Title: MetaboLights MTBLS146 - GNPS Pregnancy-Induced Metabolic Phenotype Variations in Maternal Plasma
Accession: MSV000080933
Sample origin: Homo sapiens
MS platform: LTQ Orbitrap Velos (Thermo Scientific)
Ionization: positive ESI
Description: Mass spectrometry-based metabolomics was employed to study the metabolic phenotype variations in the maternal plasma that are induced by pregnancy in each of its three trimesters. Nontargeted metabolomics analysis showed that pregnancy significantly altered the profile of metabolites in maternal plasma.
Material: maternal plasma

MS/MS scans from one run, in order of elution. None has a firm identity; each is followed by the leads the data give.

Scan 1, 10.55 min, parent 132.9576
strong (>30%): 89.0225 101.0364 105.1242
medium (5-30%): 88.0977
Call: Likely inorganic or metal-containing ion. This scan alone may not settle the call. Confidence 0.72.

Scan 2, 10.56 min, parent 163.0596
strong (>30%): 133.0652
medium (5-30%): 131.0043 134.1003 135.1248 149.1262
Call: Best ion formula, uncertain: C6H11O5+. This scan alone may not settle the call. Some main peaks are unassigned, so the spectrum may be mixed.

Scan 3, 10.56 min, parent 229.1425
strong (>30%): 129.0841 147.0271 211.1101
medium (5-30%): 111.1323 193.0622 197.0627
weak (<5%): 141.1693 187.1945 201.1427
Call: Best ion formula, uncertain: C12H21O4+. This scan alone may not settle the call. Some main peaks are unassigned, so the spectrum may be mixed.

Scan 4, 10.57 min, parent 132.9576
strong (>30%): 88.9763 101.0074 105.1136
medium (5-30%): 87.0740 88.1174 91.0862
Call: Likely inorganic or metal-containing ion. This scan alone may not settle the call. Confidence 0.77.

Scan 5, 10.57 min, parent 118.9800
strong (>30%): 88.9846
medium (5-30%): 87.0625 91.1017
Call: Likely inorganic or metal-containing ion. This scan alone may not settle the call. Confidence 0.78.

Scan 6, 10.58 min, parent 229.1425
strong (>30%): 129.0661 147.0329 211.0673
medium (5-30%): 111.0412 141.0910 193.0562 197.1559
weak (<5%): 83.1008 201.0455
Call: Best ion formula, uncertain: C12H21O4+. This scan alone may not settle the call. Some main peaks are unassigned, so the spectrum may be mixed.

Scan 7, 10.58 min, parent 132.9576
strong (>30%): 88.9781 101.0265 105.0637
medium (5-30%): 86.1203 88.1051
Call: Likely inorganic or metal-containing ion. This scan alone may not settle the call. Confidence 0.75.

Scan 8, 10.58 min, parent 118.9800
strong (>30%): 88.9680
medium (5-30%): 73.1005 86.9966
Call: Likely inorganic or metal-containing ion. This scan alone may not settle the call. Confidence 0.78.

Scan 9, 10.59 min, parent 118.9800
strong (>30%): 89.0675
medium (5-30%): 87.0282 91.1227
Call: Likely inorganic or metal-containing ion. This scan alone may not settle the call. Confidence 0.78.

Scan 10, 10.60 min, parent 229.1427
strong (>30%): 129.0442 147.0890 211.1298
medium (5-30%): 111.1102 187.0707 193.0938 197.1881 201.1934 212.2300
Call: Best ion formula, uncertain: C12H21O4+. This scan alone may not settle the call. Some main peaks are unassigned, so the spectrum may be mixed.

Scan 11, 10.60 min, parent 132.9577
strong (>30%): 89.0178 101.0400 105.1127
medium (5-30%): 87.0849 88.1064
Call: Likely inorganic or metal-containing ion. This scan alone may not settle the call. Confidence 0.62.

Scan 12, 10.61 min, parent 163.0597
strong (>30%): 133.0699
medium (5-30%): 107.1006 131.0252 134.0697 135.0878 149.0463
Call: Best ion formula, uncertain: C6H11O5+. This scan alone may not settle the call. Some main peaks are unassigned, so the spectrum may be mixed.

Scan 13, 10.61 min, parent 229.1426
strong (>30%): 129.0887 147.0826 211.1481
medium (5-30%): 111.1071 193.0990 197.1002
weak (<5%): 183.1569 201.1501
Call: Best ion formula, uncertain: C12H21O4+. This scan alone may not settle the call. Some main peaks are unassigned, so the spectrum may be mixed.

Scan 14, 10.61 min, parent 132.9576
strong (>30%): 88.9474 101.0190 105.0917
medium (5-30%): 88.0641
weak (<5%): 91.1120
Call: Likely inorganic or metal-containing ion. This scan alone may not settle the call. Confidence 0.76.

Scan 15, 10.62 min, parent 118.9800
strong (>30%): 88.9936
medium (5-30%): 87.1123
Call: Likely inorganic or metal-containing ion. This scan alone may not settle the call. Confidence 0.78.

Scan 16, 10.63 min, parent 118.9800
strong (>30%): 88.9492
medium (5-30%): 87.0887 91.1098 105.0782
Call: Likely inorganic or metal-containing ion. This scan alone may not settle the call. Confidence 0.78.
